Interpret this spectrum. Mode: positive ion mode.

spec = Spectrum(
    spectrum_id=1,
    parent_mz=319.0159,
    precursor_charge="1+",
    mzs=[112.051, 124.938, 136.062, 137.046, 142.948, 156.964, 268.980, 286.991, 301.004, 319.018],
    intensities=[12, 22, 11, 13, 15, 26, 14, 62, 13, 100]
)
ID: Reads as inorganic or metal-containing ion. Retention time: 0.4 min.

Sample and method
Organism: Mus musculus
Mass spectrometer: Q Exactive Plus
Study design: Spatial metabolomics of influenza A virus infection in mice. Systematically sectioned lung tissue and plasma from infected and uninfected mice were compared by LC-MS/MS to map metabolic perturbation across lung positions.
Latitude and longitude as deposited: 35.19 N, 97.44 W
Health: healthy
Extract: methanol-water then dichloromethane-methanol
Treatment: uninfected control
Method: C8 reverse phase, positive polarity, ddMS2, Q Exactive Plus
Material: lung tissue
Study: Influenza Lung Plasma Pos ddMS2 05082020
